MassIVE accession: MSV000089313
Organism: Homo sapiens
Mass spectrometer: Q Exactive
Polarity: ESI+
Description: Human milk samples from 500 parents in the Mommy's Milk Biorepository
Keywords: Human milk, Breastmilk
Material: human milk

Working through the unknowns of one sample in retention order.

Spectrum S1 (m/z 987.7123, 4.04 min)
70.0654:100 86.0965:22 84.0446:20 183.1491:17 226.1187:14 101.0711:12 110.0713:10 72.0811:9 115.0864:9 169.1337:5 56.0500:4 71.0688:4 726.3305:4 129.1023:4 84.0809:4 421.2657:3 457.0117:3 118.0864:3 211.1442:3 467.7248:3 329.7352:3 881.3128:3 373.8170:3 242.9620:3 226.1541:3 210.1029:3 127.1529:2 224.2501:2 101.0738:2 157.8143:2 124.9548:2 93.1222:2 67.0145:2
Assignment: Low-mass fragments fit 169.1337 C9H17N2O+, 115.0864 C5H11N2O+, 110.0713 C5H8N3+, 101.0711 C4H9N2O+, 86.0965 C5H12N+, 84.0446 C4H6NO+, 72.0811 C4H10N+, 70.0654 C4H8N+. Possible markers: 86.0965 (leucine or isoleucine immonium), 84.0446 (glutamate or glutamine fragment), 70.0654 (proline immonium).

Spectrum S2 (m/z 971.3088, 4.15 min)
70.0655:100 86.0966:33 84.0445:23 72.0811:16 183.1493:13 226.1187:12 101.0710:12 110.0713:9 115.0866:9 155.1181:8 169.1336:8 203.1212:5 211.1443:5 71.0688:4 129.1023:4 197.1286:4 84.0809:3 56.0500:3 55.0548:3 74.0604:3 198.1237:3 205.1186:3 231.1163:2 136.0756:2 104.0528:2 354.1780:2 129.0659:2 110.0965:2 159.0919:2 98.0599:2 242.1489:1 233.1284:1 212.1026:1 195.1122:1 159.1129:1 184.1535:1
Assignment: Low-mass fragments fit 169.1336 C9H17N2O+, 155.1181 C8H15N2O+, 115.0866 C5H11N2O+, 110.0713 C5H8N3+, 101.0710 C4H9N2O+, 86.0966 C5H12N+, 84.0445 C4H6NO+, 72.0811 C4H10N+, 70.0655 C4H8N+. Possible markers: 86.0966 (leucine or isoleucine immonium), 84.0445 (glutamate or glutamine fragment), 70.0655 (proline immonium).

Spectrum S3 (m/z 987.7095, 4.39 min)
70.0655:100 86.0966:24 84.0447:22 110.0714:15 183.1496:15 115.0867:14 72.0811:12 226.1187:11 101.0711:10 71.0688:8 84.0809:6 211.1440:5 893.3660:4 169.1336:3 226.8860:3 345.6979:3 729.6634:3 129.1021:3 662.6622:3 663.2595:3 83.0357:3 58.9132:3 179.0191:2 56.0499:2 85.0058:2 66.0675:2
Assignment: Low-mass fragments fit 115.0867 C5H11N2O+, 110.0714 C5H8N3+, 101.0711 C4H9N2O+, 86.0966 C5H12N+, 84.0809 C5H10N+, 84.0447 C4H6NO+, 72.0811 C4H10N+, 70.0655 C4H8N+. Possible markers: 86.0966 (leucine or isoleucine immonium), 84.0447 (glutamate or glutamine fragment), 70.0655 (proline immonium).

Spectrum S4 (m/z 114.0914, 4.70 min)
114.0914:100[C6H12NO+ precursor] 72.0811:67[C4H10N+ (loss of C2H2O)] 96.0808:35[C6H10N+ (loss of H2O)] 70.0655:34[C4H8N+ (loss of C2H4O)] 74.0968:17 86.0602:11[C4H8NO+ (loss of C2H4)] 71.0295:11 58.0657:10[C3H8N+ (loss of C3H4O)] 55.0548:10[C4H7+ (loss of C2H5NO)] 72.9374:6 79.0546:6[C6H7+ (loss of H2O + NH3)] 69.0702:5[C5H9+ (loss of CH3NO)] 85.0762:4 86.0839:3 68.0498:3[C4H6N+ (loss of C2H6O)] 71.0688:3 97.0649:3[C6H9O+ (loss of NH3)] 97.0841:3 69.0451:3 96.0445:2 90.9477:2 69.0339:2 56.0499:2 108.9693:2 100.0133:2 67.0546:2
Assignment: Ion C6H12NO+, likely [M+H]+ of C6H11NO; structure open. Confidence 0.88.
Chance of each structure for C6H11NO [M+H]+: 3-iminohexan-2-one, CCCC(=N)C(C)=O, p=4%; 2-Acetylpyrrolidine, CC(=O)C1CCCN1, p=4%; 5-iminohexan-2-one, CC(=N)CCC(C)=O, p=3%; other, p=89%

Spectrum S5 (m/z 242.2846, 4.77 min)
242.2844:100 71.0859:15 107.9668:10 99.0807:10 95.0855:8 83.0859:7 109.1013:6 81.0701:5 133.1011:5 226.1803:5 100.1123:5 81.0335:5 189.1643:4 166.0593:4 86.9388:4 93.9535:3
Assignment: Ion formula probably C16H36N+.

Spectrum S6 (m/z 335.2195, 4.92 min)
335.2195:100[C18H32NaO4+ precursor] 95.0856:12[C7H11+] 81.0700:12[C6H9+] 281.2472:12 245.2260:11 83.0857:10[C6H11+] 299.2590:10 97.1012:8[C7H13+] 90.9766:8 80.9481:8 69.0703:8[C5H9+] 57.0704:7[C4H9+] 123.1168:6[C9H15+] 71.0859:6[C5H11+] 117.0547:6[C5H9O3+] 107.0856:5[C8H11+] 109.1013:5[C8H13+] 333.1323:5 55.0548:5[C4H7+] 301.2372:4 225.2068:4 223.1227:4 93.0696:4[C7H9+] 292.7079:4 114.8964:4 244.2854:4 217.0197:4 114.8840:4 182.1682:4 63.0876:3 82.9451:3 57.0341:3[C3H5O+] 52.0221:3
Assignment: Ion C18H32NaO4+, likely [M+Na]+ of C18H32O4; structure open. This ion alone may not settle the call. Confidence 0.79.

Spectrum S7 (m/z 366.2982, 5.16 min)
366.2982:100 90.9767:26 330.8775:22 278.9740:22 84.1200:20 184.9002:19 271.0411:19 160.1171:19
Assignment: The ion is C20H41NNaO3+. This ion alone may not settle the call. Some main peaks are unassigned, so the spectrum may be mixed.

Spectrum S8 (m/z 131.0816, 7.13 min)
85.0762:100[C4H9N2+ (loss of CH2O2)] 72.0811:18[C4H10N+ (loss of CHNO2)] 88.0758:12[C4H10NO+ (loss of HNCO)] 86.0965:7 74.0967:6 59.0608:5[C2H7N2+ (loss of C3H4O2)] 86.0795:5 84.0809:4 62.9295:3 60.0449:3 73.0286:3 121.9662:3 87.0919:3 91.8920:2 90.0551:2 70.0655:2 86.0711:2 90.0914:2 86.0602:2 88.1120:2 72.0450:2 70.9903:2 113.1073:2 81.8702:2 64.9635:2 62.9808:2
Assignment: Ion C5H11N2O2+, likely [M+H]+ of C5H10N2O2; structure open. Confidence 0.89.

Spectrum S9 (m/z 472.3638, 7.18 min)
171.0652:100[C8H11O4+] 153.0547:61[C8H9O3+] 361.1929:22 125.0597:11[C7H9O2+] 305.1297:11 57.0704:9[C4H9+] 172.0690:7 71.0859:7[C5H11+] 135.0441:6[C8H7O2+] 91.8913:6 154.0581:5 81.0700:3 362.1959:3 249.0675:2 425.3195:2 107.0491:2 380.8534:2 234.8072:2 332.3431:2 388.3757:2 247.8647:2 352.0766:1 264.9380:1 105.1451:1 243.0015:1 95.0852:1
Assignment: Ion C26H50NO6+, likely [M+NH4]+ of C26H46O6; structure open. Confidence 0.88.

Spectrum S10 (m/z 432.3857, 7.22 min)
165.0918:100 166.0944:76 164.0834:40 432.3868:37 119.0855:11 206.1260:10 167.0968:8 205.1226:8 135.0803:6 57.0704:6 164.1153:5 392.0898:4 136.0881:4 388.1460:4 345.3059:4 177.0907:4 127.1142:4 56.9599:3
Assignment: Low-mass fragments fit 135.0803 C9H11O+, 119.0855 C9H11+.

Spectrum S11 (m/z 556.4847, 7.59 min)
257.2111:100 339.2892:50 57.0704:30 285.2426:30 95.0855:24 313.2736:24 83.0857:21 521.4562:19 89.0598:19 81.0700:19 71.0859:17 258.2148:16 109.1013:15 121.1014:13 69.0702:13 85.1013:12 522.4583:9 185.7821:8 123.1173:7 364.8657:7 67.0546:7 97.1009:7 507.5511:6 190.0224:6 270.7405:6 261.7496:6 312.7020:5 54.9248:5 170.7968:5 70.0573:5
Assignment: Low-mass fragments fit 123.1173 C9H15+, 121.1014 C9H13+, 109.1013 C8H13+, 97.1009 C7H13+, 95.0855 C7H11+, 89.0598 C4H9O2+, 85.1013 C6H13+, 83.0857 C6H11+, 81.0700 C6H9+, 71.0859 C5H11+, 69.0702 C5H9+, 67.0546 C5H7+, 57.0704 C4H9+. Possible markers: 89.0598 (polyethylene glycol unit).

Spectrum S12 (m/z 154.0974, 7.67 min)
112.0870:100[C5H10N3+ (loss of C2H2O)] 112.0506:84[C4H6N3O+ (loss of C3H6)] 138.0662:59[C6H8N3O+ (loss of CH4)] 98.0475:58 111.0665:55 72.0447:55[C3H6NO+ (loss of C4H6N2)] 139.0741:45[C6H9N3O+•] 111.0916:39[C6H11N2+ (loss of HNCO)] 136.0869:35[C7H10N3+ (loss of H2O)] 70.0403:34 110.0713:31[C5H8N3+ (loss of C2H4O)] 85.0398:25[C3H5N2O+ (loss of C4H7N)] 109.0761:24[C6H9N2+ (loss of CH3NO)] 95.0604:21[C5H7N2+ (loss of C2H5NO)] 71.0607:19[C3H7N2+ (loss of C4H5NO)] 59.0608:18[C2H7N2+ (loss of C5H5NO)] 69.0451:17[C3H5N2+ (loss of C4H7NO)] 154.0975:16[C7H12N3O+ precursor] 138.1026:15 114.1026:15 97.0761:14[C5H9N2+ (loss of C2H3NO)] 108.0443:14[C6H6NO+ (loss of CH6N2)] 85.0761:11[C4H9N2+ (loss of C3H3NO)] 70.0654:10[C4H8N+ (loss of C3H4N2O)] 83.0605:9[C4H7N2+ (loss of C3H5NO)] 72.0811:7[C4H10N+ (loss of C3H2N2O)] 113.0709:7[C5H9N2O+ (loss of C2H3N)] 55.0296:7[C2H3N2+ (loss of C5H9NO)] 56.0500:7[C3H6N+ (loss of C4H6N2O)] 113.0539:6 127.1571:6 68.0498:6[C4H6N+ (loss of C3H6N2O)] 52.9409:5 114.0662:5[C4H8N3O+ (loss of C3H4)]
Assignment: Ion C7H12N3O+, likely [M+H]+ of C7H11N3O; structure open. Confidence 0.80.
Chance of each structure for C7H11N3O [M+H]+: N-Acetylhistamine, CC(=O)NCCc1c[nH]cn1, p=45%; other, p=55%
